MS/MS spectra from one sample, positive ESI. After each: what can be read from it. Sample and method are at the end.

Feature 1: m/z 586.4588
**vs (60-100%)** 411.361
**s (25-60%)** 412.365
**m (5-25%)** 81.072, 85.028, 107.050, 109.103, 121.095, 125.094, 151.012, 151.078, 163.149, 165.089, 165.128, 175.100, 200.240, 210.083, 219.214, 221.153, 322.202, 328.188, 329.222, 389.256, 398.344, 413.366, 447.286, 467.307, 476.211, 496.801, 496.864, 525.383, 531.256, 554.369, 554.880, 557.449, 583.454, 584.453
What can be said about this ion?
Fragments with one fitting formula: 107.050 C7H7O+, 85.028 C4H5O2+. Observed at 8.9 min.

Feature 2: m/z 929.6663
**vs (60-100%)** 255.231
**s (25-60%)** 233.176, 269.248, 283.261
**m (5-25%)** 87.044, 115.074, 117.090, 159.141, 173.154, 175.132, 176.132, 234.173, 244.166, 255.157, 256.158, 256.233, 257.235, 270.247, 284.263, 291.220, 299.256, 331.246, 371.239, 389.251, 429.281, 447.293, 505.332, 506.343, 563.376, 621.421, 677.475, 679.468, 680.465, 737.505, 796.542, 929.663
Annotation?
Fragments with one fitting formula: 173.154 C10H21O2+, 87.044 C4H7O2+. Observed at 9.2 min.

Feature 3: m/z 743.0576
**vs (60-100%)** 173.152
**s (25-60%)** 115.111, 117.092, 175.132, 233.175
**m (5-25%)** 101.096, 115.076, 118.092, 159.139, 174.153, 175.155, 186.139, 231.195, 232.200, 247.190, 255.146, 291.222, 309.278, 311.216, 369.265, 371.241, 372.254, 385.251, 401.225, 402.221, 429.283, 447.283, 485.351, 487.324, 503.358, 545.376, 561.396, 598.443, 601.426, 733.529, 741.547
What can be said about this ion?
Fragments with one fitting formula: 117.092 C6H13O2+, 115.076 C6H11O2+. Observed at 9.3 min.

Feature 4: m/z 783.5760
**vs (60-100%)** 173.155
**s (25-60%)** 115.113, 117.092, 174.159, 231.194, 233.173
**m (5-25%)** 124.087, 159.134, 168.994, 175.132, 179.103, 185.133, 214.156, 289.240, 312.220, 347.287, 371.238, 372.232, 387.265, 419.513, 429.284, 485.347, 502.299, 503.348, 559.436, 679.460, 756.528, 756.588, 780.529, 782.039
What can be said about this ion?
Fragments with one fitting formula: 173.155 C10H21O2+, 117.092 C6H13O2+, 115.113 C7H15O+. Observed at 9.4 min.

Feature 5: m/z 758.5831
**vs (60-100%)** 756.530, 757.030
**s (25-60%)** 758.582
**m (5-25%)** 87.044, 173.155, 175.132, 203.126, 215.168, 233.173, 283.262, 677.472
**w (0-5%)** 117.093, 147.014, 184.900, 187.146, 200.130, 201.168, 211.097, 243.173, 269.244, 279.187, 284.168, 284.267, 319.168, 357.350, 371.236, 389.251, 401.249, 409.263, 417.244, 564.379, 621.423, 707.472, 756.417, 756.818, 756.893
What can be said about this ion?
Fragments with one fitting formula: 173.155 C10H21O2+, 87.044 C4H7O2+. Observed at 9.4 min.

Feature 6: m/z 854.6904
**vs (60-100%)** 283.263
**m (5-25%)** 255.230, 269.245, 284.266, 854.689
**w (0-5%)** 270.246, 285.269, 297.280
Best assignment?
Likely formula C46H92O12 ([M+NH4]+, ion C46H96NO12+). Class: Fatty Acyls. A better scan would help confirm this. Confidence 0.83. Observed at 9.5 min.
Ranked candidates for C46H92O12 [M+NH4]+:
- 0.12 CCCCCCCCCCCCCC(=O)OCCOCCOCCOCCOCCOCCOCCOCCOCCOCCOCCCCCCCCCCCC (in silico)
- 0.05 CCCCCCCCCCCCCCOCCOCCOCCOCCOCCOCCOCCOCCOCCOCCOC(=O)CCCCCCCCCCC (in silico)
- 0.83 none of these
Assigned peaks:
- 854.689 C46H96NO12+ precursor
- 283.263 C18H35O2+

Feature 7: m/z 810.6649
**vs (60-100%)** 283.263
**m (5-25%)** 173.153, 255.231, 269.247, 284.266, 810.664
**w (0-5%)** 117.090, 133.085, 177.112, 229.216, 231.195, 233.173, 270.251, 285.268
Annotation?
Likely formula C44H88O11 ([M+NH4]+, ion C44H92NO11+). A better scan would help confirm this. Confidence 0.77. Observed at 9.6 min.
Ranked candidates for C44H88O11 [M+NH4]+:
- 0.10 CCCCCCCCCCCCCC(=O)OCCOCCOCCOCCOCCOCCOCCOCCOCCOCCCCCCCCCCCC (in silico)
- 0.05 CCCCCCCCCCCCCCOCCOCCOCCOCCOCCOCCOCCOCCOCCOC(=O)CCCCCCCCCCC (in silico)
- 0.85 none of these
Assigned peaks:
- 810.664 C44H92NO11+ precursor
- 283.263 C18H35O2+
- 269.247 C17H33O2+
- 255.231 C16H31O2+

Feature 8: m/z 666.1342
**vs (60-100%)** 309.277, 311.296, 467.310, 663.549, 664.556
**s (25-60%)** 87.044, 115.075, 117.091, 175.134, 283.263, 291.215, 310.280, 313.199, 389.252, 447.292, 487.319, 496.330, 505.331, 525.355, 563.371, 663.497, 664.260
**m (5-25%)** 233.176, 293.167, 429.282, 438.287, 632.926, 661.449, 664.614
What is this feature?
Fragments with one fitting formula: 117.091 C6H13O2+, 87.044 C4H7O2+. Observed at 9.6 min.

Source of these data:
Organism or sample type: Homo sapiens
MS platform: maXis
This injection: method: reverse phase C18, ESI positive, maXis Impact HD; material: hand skin swab; clinical group: transplant recipients, chronic illness; extract: methanol 100%; side: Left; time: clinic visit; treatment: immunosuppressant therapy after organ transplant
Dataset: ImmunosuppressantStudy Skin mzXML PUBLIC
